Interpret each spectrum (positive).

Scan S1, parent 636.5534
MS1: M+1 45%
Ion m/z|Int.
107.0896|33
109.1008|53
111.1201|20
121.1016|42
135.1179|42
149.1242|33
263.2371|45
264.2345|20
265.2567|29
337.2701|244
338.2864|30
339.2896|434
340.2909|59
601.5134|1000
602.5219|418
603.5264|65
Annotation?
Composition C39H74NO5+; not identified further. This scan alone may not settle the call. tR 324 s. Energy setting: 20.

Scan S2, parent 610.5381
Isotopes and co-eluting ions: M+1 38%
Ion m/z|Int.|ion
109.1015|136|C8H13+
121.1061|46|
123.1219|38|
149.1277|59|
151.1503|33|
177.1638|134|C13H21+
239.2330|25|
263.2285|29|
313.2776|215|C22H35N+•
314.2804|95|
319.2510|21|
337.2755|241|C21H37O3+
338.2621|31|
338.2750|92|
565.5565|44|
575.5008|1000|C37H67O4+
576.5031|531|
577.5027|88|
577.5362|23|
581.5725|29|
594.5215|22|
Annotation?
Composition C37H72NO5+; not identified further. This scan alone may not settle the call. (p = 0.96). tR 322 s. Energy setting: 20.

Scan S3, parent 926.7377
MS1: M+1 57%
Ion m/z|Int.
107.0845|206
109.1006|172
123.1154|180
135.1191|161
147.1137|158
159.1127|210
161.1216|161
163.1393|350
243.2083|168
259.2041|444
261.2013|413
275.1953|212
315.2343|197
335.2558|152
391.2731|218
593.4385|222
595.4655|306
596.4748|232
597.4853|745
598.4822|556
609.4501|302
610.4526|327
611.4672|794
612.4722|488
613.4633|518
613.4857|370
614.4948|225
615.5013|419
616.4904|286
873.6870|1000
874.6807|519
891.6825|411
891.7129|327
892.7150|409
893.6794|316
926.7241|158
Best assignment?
Tentative composition C57H100NO8+. tR 324 s. Energy setting: 20.

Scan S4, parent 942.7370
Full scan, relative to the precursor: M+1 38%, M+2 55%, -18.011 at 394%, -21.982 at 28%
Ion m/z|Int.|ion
173.0927|159|
179.1485|163|
247.2438|148|
273.1900|684|
274.1914|160|
329.2076|204|
598.5049|637|C35H68NO6+
599.4805|345|
599.5089|740|
600.5068|208|
601.5173|550|C39H69O4+
609.4351|156|C35H61O8+
610.4844|125|C39H64NO4+
611.4627|367|
611.4830|133|
627.4650|434|C39H63O6+
627.6548|193|
628.4689|163|
630.4976|206|C35H68NO8+
819.8158|148|
822.6183|140|
839.6511|138|C56H87O5+
871.6489|335|C52H89NO9+•
874.6886|176|C56H92NO6+
889.6614|619|
889.6971|625|C57H93O7+
889.7303|299|
890.6896|885|C56H92NO7+
890.8074|650|
891.6909|588|C56H93NO7+•
892.7035|451|C56H94NO7+
907.6773|694|
907.7193|643|
908.6663|352|
908.7134|1000|C57H96O8+•
909.6937|481|
What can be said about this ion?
Tentative composition C57H100NO9+. Another ion of the same compound would help confirm this. (p = 0.73). tR 322 s. Energy setting: 20.

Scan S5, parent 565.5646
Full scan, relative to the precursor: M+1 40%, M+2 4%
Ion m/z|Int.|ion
281.2517|121|
281.2954|236|C18H37N2+
282.2569|77|
282.2802|820|C18H36NO+
283.2654|45|
283.2842|139|
299.3068|139|C18H39N2O+
300.3047|26|
309.3015|30|
309.3221|160|
309.3344|71|
310.2362|26|
310.3104|1000|C20H40NO+
311.3108|191|
312.3148|20|
327.3374|195|C20H43N2O+
328.3451|58|
547.5435|26|
565.5709|230|C36H73N2O2+ precursor
Best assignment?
[M+H]+ of C36H72N2O2; probably N-[2-(hexadecanoylamino)ethyl]octadecanamide, CCCCCCCCCCCCCCCCCC(=O)NCCNC(=O)CCCCCCCCCCCCCCC or a near isomer. (p = 0.73). tR 321 s. Energy setting: 20.
Candidates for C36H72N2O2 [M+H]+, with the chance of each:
N-[2-(hexadecanoylamino)ethyl]octadecanamide, CCCCCCCCCCCCCCCCCC(=O)NCCNC(=O)CCCCCCCCCCCCCCC: 73%
something else: 27%

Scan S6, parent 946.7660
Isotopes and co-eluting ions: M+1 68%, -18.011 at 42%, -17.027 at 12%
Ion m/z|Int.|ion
147.1199|210|
337.2665|263|
349.2063|170|
471.3458|209|C30H47O4+
491.3735|490|C30H51O5+
511.4099|193|
529.3774|162|C32H51NO5+•
531.3889|434|C29H55O8+
531.4102|630|
532.4067|372|
599.5024|1000|C39H67O4+
600.5166|577|C35H70NO6+
601.5084|249|
601.5380|370|C36H73O6+
611.4534|383|C35H63O8+
612.4666|194|
613.4730|354|C38H63NO5+•
614.4675|372|
615.4949|380|C39H67O5+
616.5059|324|C39H68O5+•
619.5437|188|
631.4948|229|C39H67O6+
632.4720|161|C34H66NO9+
633.5042|191|
769.5961|294|
771.6147|397|C48H83O7+
789.6215|317|C48H85O8+
811.6491|179|C47H89NO9+•
823.6882|303|C49H93NO8+•
893.6959|334|
893.7349|188|C53H99NO9+•
894.7067|306|
895.7433|269|
899.4406|471|
913.6884|244|
946.7568|177|
Annotation?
Tentative composition C57H104NO9+. Likely class: Glycerolipids. This scan alone may not settle the call. (p = 0.90). tR 323 s. Energy setting: 20.

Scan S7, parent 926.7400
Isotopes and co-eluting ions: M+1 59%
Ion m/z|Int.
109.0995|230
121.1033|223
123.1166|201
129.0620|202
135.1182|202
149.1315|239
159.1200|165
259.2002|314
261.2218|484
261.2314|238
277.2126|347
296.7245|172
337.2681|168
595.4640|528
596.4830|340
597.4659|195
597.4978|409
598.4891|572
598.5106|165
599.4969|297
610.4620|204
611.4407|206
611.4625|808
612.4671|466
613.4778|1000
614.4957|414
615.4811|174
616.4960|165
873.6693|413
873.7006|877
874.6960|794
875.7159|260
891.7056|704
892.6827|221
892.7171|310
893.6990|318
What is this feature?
Tentative composition C57H100NO8+. This scan alone may not settle the call. tR 322 s. Energy setting: 20.

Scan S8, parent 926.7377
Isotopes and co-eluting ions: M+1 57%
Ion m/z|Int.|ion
145.1009|177|C11H13+
173.1341|179|
259.2064|403|C18H27O+
261.2241|290|
275.2027|186|
315.2311|281|C21H31O2+
317.2386|281|
318.2331|247|C24H30+•
337.2720|183|C21H37O3+
593.4589|276|C39H61O4+
595.4808|500|C35H65NO6+•
596.4664|354|C38H62NO4+
597.4913|719|C39H65O4+
598.4819|447|C38H64NO4+
598.5071|193|C35H68NO6+
599.4893|275|C35H67O7+
600.4929|214|
610.4340|272|C34H60NO8+
611.4385|208|C34H61NO8+•
611.4684|898|C39H63O5+
612.4518|318|
612.4857|188|C35H66NO7+
613.4805|794|C39H65O5+
615.4867|399|
616.5050|274|C39H68O5+•
628.4669|199|C39H64O6+•
872.6474|236|
873.6896|987|
873.7198|337|C54H97O8+
874.6840|326|
874.7238|318|
875.6823|191|
890.7057|284|
891.7031|1000|C57H95O7+
892.7056|720|C56H94NO7+
893.7106|257|
Best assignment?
Tentative composition C57H100NO8+. (p = 0.76). tR 324 s. Energy setting: 20.

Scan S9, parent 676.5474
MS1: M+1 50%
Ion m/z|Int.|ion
107.0856|37|
109.1026|72|
117.0541|25|
119.0867|44|
121.1016|49|C9H13+
123.1157|29|
133.1009|41|C10H13+
137.1302|31|
149.1364|59|
161.1309|36|
163.1470|30|
245.2201|44|
261.2195|43|
263.2350|88|
281.1790|22|
283.2373|21|
377.2669|29|
379.2840|1000|C23H39O4+
380.2873|233|
381.2787|46|
381.2956|53|
599.5023|241|C39H67O4+
600.5073|78|
659.5302|84|
660.5143|35|
676.5388|39|
Which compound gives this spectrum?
Tentative composition C41H74NO6+. tR 323 s. Energy setting: 20.

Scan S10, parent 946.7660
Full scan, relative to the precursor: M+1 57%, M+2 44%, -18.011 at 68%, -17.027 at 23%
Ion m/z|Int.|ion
229.1419|289|
275.2081|324|
317.2365|294|C20H31NO2+•
319.2607|444|
341.2985|243|
489.3591|417|C30H49O5+
491.3765|466|C33H49NO2+•
493.3930|286|C33H51NO2+•
531.4034|337|C33H55O5+
533.4239|234|
599.4172|369|C33H59O9+
599.4987|634|
600.4938|280|
601.5344|546|
602.4890|1000|C38H66O5+•
611.4765|386|C35H65NO7+•
613.4851|287|C39H65O5+
614.4912|232|C39H66O5+•
618.5015|333|
619.5303|433|C39H71O5+
627.4647|278|
631.4933|494|C39H67O6+
687.6326|256|C45H83O4+
688.6266|627|C44H82NO4+
769.5598|241|
771.6122|258|C48H83O7+
797.7056|439|
825.5983|230|
860.8623|450|
875.7555|230|C54H101NO7+•
892.6710|322|
893.6450|282|
894.6898|232|
910.7267|271|C57H98O8+•
912.7587|333|
946.7758|426|C57H104NO9+ precursor
What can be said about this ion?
Tentative composition C57H104NO9+. This scan alone may not settle the call. (p = 0.78). tR 325 s. Energy setting: 20.

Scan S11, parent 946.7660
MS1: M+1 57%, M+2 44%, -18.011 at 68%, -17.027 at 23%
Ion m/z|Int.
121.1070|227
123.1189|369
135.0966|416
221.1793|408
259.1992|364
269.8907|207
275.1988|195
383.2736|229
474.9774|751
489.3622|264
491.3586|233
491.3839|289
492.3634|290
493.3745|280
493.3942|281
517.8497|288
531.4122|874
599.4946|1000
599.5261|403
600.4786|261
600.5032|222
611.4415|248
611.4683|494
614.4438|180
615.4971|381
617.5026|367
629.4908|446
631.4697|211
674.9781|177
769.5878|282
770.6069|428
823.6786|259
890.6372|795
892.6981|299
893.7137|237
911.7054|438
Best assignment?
Tentative composition C57H104NO9+. This scan alone may not settle the call. tR 324 s. Energy setting: 20.

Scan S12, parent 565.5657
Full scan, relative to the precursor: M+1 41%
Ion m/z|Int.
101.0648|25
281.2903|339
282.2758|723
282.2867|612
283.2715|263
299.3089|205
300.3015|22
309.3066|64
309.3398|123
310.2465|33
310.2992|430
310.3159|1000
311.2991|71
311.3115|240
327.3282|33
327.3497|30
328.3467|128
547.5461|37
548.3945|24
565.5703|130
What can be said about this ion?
Composition C36H73N2O2+; not identified further. This scan alone may not settle the call. Much of the strong signal is not assigned to this ion. tR 323 s. Energy setting: 20.

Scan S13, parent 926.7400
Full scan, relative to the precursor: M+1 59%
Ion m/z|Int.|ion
109.1016|176|C8H13+
121.1045|147|
135.1187|137|
159.1190|125|
241.1991|234|
257.1859|141|
259.2106|178|
261.2210|396|C18H29O+
275.2011|116|C18H27O2+
353.2582|146|C20H35NO4+•
593.4660|165|C35H63NO6+•
594.4528|128|C38H60NO4+
595.4683|435|
596.4654|365|C38H62NO4+
597.4576|205|C34H63NO7+•
597.4906|822|C39H65O4+
598.4839|291|C38H64NO4+
598.5080|122|
599.4941|287|C38H65NO4+•
610.4488|151|C38H60NO5+
611.4683|943|C39H63O5+
612.4348|167|C38H60O6+•
612.4628|553|C38H62NO5+
613.4772|1000|
614.4762|300|C38H64NO5+
615.4988|184|C39H67O5+
833.6366|117|
872.6854|310|C57H92O6+•
873.6918|912|C57H93O6+
874.6937|379|
875.7083|226|
889.6740|133|
890.6923|319|
891.7005|953|
892.7146|339|C57H96O7+•
893.7520|199|
Annotation?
Tentative composition C57H100NO8+. This scan alone may not settle the call. (p = 0.86). tR 322 s. Energy setting: 20.

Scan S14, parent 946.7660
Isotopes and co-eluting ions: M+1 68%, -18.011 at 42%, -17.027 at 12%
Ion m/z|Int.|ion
171.1059|149|
277.2317|357|
337.2779|161|C24H35N+•
489.3549|355|C30H49O5+
491.3492|269|C33H47O3+
491.3858|825|C34H51O2+
492.3698|193|C29H50NO5+
493.3912|167|
515.4244|129|C37H55O+
529.3953|130|
531.3907|614|C29H55O8+
531.4208|133|
532.3936|150|
533.4048|523|C29H57O8+
587.5240|141|C35H71O6+
599.5002|1000|C39H67O4+
599.5312|380|
600.4973|617|C38H66NO4+
601.5022|232|
613.4703|609|
613.5030|157|C36H69O7+
614.4785|277|C38H64NO5+
615.5038|335|
617.5065|167|
631.4893|144|
631.5206|126|C39H69NO5+•
667.4476|130|
769.5807|157|
769.6099|285|C44H83NO9+•
771.6158|219|C48H83O7+
772.6273|126|C44H86NO9+
812.6259|190|
892.7015|294|
893.7192|352|C57H97O7+
894.6990|155|
895.7222|136|C56H97NO7+•
Which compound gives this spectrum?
Tentative composition C57H104NO9+. This scan alone may not settle the call. (p = 0.78). tR 322 s. Energy setting: 20.

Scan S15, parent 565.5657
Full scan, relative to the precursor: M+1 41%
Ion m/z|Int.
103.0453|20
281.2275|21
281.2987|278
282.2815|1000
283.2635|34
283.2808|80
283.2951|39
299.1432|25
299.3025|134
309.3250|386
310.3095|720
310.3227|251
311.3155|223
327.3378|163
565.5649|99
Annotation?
Composition C36H73N2O2+; not identified further. This scan alone may not settle the call. tR 322 s. Energy setting: 20.

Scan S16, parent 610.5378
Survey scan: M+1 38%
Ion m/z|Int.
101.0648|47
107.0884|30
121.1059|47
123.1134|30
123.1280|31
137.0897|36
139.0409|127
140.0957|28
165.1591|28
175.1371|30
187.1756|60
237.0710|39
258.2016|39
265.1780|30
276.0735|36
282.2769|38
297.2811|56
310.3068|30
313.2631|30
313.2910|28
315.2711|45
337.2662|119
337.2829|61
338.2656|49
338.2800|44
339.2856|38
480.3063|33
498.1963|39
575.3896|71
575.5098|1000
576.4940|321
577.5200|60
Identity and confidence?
Tentative composition C37H72NO5+. Much of the strong signal is not assigned to this ion. tR 324 s. Energy setting: 20.

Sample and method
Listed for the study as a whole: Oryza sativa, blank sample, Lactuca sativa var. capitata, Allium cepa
Mass spectrometer: Waters Xevo G2 Q-Tof
Run details: organism: Glycine max; tissue: seed; cultivar: Kurofune edamame
Dataset: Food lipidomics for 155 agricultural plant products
